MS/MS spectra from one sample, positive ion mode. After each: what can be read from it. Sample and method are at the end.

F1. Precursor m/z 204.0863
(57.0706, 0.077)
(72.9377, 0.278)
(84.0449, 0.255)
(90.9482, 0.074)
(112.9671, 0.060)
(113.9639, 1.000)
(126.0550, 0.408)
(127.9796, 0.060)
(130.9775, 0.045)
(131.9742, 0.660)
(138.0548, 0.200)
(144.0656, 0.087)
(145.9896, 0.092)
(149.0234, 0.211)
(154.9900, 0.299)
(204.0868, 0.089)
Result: The ion is C8H14NO5+. A better scan would help confirm this. Much of the strong signal is not assigned to this ion. Retention time: 901 s.

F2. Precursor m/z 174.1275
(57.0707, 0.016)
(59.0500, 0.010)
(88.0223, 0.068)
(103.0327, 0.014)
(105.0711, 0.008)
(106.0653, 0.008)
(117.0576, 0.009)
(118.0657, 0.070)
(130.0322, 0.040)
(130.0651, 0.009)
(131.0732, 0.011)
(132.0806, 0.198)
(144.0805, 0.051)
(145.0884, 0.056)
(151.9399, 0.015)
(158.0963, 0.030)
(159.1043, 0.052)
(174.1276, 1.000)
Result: [M+H]+ of C12H15N, probably 2,2,4-Trimethyl-1,2-dihydroquinoline, CC1=CC(C)(C)Nc2ccccc21. Estimated probability 0.85. Retention time: 914 s.
Fragment ions: m/z 57.0707 C4H9+ | m/z 106.0653 C7H8N+ | m/z 118.0657 C8H8N+ | m/z 130.0651 C9H8N+ | m/z 132.0806 C9H10N+ | m/z 144.0805 C10H10N+ | m/z 145.0884 C10H11N+• | m/z 158.0963 C11H12N+ | m/z 159.1043 C11H13N+• | m/z 174.1276 precursor
Structure candidates for C12H15N [M+H]+, most likely first: 2,2,4-Trimethyl-1,2-dihydroquinoline, CC1=CC(C)(C)Nc2ccccc21, p=0.85 | not listed, p=0.15

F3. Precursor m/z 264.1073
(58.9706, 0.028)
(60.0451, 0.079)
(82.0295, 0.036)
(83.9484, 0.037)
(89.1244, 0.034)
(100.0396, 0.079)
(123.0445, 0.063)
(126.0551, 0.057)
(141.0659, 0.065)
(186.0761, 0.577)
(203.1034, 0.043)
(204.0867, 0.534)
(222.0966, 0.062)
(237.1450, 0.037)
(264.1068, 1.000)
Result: Ion C10H18NO7+, likely [M+H]+ of C10H17NO7; structure open. Estimated probability 0.84. Retention time: 888 s.
Fragment ions: m/z 60.0451 C2H6NO+ | m/z 82.0295 C4H4NO+ | m/z 100.0396 C4H6NO2+ | m/z 123.0445 C7H7O2+ | m/z 126.0551 C6H8NO2+ | m/z 186.0761 C8H12NO4+ | m/z 204.0867 C8H14NO5+ | m/z 222.0966 C8H16NO6+ | m/z 264.1068 precursor

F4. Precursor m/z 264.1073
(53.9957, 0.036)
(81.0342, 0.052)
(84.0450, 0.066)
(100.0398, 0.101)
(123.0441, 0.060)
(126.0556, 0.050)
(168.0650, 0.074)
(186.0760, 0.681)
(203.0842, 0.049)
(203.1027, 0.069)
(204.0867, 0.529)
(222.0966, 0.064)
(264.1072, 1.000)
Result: Ion C10H18NO7+, likely [M+H]+ of C10H17NO7; structure open. Estimated probability 0.84. Retention time: 902 s.
Fragment ions: m/z 81.0342 C5H5O+ | m/z 84.0450 C4H6NO+ | m/z 100.0398 C4H6NO2+ | m/z 123.0441 C7H7O2+ | m/z 126.0556 C6H8NO2+ | m/z 168.0650 C8H10NO3+ | m/z 186.0760 C8H12NO4+ | m/z 204.0867 C8H14NO5+ | m/z 222.0966 C8H16NO6+ | m/z 264.1072 precursor

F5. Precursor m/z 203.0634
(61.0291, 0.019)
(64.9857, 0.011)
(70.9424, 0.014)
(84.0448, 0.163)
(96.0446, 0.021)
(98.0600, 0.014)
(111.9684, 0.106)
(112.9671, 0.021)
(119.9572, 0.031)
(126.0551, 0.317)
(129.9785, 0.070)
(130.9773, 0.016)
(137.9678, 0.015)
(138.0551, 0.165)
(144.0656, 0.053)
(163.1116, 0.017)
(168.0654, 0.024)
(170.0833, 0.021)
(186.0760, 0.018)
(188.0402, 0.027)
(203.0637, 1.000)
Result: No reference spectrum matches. No confident formula. Retention time: 899 s.

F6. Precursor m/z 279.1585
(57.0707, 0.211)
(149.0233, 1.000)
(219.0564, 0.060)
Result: Ion C16H23O4+, likely [M+H]+ of C16H22O4; structure open. Class: Benzene and substituted derivatives. Estimated probability 0.99. Retention time: 912 s.
Fragment ions: m/z 57.0707 C4H9+ | m/z 149.0233 C8H5O3+
Structure candidates for C16H22O4 [M+H]+, most likely first: Dibutyl phthalate, CCCCOC(=O)c1ccccc1C(=O)OCCCC, p=0.30 | Diisobutyl phthalate, CC(C)COC(=O)c1ccccc1C(=O)OCC(C)C, p=0.11 | not listed, p=0.59

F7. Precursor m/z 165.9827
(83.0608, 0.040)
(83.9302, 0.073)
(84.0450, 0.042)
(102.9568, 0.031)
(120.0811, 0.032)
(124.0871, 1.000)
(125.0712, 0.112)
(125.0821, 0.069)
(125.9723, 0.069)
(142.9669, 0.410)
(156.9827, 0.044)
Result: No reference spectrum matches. No confident formula. Retention time: 902 s.

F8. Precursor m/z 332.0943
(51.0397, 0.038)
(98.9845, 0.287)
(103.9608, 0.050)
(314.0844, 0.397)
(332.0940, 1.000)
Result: Ion formula probably C11H19NNaO9+. Estimated probability 0.52. Retention time: 906 s.
Fragment ions: m/z 314.0844 C11H17NNaO8+ | m/z 332.0940 precursor
Structure candidates for C11H19NO9 [M+Na]+, most likely first: N-acetylneuraminate, CC(=O)NC1C(O)CC(O)(C(=O)O)OC1C(O)C(O)CO, p=0.38 | not listed, p=0.62

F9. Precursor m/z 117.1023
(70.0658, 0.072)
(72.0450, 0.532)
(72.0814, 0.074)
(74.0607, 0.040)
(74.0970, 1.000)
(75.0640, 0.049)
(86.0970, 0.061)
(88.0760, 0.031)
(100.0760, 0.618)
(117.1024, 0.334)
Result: [M+H]+ of C5H12N2O, probably 1,1-diethylurea, CCN(CC)C(N)=O. Estimated probability 0.74. Retention time: 904 s.
Fragment ions: m/z 70.0658 C4H8N+ | m/z 72.0450 C3H6NO+ | m/z 72.0814 C4H10N+ | m/z 74.0970 C4H12N+ | m/z 100.0760 C5H10NO+ | m/z 117.1024 precursor
Structure candidates for C5H12N2O [M+H]+, most likely first: 1,1-diethylurea, CCN(CC)C(N)=O, p=0.74 | not listed, p=0.26

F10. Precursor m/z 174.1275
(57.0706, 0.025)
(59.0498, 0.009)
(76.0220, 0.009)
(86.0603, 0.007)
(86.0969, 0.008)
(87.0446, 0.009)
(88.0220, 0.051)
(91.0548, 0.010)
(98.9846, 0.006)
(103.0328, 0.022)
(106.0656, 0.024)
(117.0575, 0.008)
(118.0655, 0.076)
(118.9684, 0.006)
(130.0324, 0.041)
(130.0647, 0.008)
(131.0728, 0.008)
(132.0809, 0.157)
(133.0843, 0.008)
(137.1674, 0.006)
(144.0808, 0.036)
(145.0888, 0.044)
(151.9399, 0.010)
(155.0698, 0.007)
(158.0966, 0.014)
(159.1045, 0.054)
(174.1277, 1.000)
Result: Likely 2,2,4-Trimethyl-1,2-dihydroquinoline, CC1=CC(C)(C)Nc2ccccc21 or a close isomer (C12H15N, [M+H]+). Class: Quinolines and derivatives. Estimated probability 0.85. Retention time: 890 s.
Fragment ions: m/z 57.0706 C4H9+ | m/z 86.0969 C5H12N+ | m/z 91.0548 C7H7+ | m/z 106.0656 C7H8N+ | m/z 118.0655 C8H8N+ | m/z 130.0647 C9H8N+ | m/z 132.0809 C9H10N+ | m/z 144.0808 C10H10N+ | m/z 145.0888 C10H11N+• | m/z 158.0966 C11H12N+ | m/z 159.1045 C11H13N+• | m/z 174.1277 precursor
Structure candidates for C12H15N [M+H]+, most likely first: 2,2,4-Trimethyl-1,2-dihydroquinoline, CC1=CC(C)(C)Nc2ccccc21, p=0.45 | not listed, p=0.55

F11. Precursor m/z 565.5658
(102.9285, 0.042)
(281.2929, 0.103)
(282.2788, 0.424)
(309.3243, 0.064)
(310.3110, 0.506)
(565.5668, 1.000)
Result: Likely N-[2-(hexadecanoylamino)ethyl]octadecanamide, CCCCCCCCCCCCCCCCCC(=O)NCCNC(=O)CCCCCCCCCCCCCCC or a close isomer (C36H72N2O2, [M+H]+). Estimated probability 0.72. Retention time: 895 s.
Fragment ions: m/z 282.2788 C18H36NO+ | m/z 310.3110 C20H40NO+ | m/z 565.5668 precursor
Structure candidates for C36H72N2O2 [M+H]+, most likely first: N-[2-(hexadecanoylamino)ethyl]octadecanamide, CCCCCCCCCCCCCCCCCC(=O)NCCNC(=O)CCCCCCCCCCCCCCC, p=0.72 | not listed, p=0.28

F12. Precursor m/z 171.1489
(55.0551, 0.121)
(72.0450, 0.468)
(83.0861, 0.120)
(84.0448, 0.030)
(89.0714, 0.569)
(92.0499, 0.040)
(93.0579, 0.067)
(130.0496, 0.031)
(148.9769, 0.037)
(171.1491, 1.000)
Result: Ion C9H19N2O+, likely [M+H]+ of C9H18N2O; structure open. Estimated probability 0.88. Retention time: 908 s.
Fragment ions: m/z 55.0551 C4H7+ | m/z 72.0450 C3H6NO+ | m/z 83.0861 C6H11+ | m/z 84.0448 C4H6NO+ | m/z 89.0714 C3H9N2O+ | m/z 92.0499 C6H6N+ | m/z 93.0579 C6H7N+• | m/z 171.1491 precursor
Structure candidates for C9H18N2O [M+H]+, most likely first: 3-Cyclohexyl-1,1-dimethylurea, CN(C)C(=O)NC1CCCCC1, p=0.27 | not listed, p=0.73

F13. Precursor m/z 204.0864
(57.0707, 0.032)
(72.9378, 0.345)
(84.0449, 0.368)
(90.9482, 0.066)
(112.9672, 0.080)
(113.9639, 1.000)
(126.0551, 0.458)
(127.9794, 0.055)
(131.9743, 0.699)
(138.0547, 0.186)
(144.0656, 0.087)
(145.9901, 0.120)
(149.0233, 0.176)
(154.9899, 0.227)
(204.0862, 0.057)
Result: The ion is C8H14NO5+. Much of the strong signal is not assigned to this ion. Retention time: 912 s.

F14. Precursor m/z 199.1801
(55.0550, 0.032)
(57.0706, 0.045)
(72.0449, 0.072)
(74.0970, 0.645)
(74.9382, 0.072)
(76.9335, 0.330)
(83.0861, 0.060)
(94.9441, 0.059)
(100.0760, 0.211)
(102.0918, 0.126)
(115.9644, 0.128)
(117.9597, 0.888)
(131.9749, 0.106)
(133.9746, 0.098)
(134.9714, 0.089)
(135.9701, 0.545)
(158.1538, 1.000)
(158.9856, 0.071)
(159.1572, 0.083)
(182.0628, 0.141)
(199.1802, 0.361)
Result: Ion formula probably C11H23N2O+. Retention time: 897 s.

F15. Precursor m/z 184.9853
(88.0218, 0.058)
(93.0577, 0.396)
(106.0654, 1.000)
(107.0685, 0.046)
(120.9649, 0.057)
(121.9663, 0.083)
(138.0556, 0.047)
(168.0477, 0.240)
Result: Reads as inorganic or metal-containing ion. A better scan would help confirm this. Estimated probability 0.78. Retention time: 913 s.

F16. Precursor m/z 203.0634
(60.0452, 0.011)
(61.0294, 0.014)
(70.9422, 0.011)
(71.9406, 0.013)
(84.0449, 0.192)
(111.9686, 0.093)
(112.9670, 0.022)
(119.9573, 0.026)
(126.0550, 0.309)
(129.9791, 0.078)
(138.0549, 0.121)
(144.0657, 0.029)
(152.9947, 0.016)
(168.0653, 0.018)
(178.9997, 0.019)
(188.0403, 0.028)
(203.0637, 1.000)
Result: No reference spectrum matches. No confident formula. Retention time: 915 s.

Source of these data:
Run details: run type: blank
Project: MetaboLights MTBLS1550 - GNPS Metabolomics analysis identifies metabolites associated with systemic acquired resistance in Arabidopsis
Keywords: GNPS Metabolomics MetaboLights
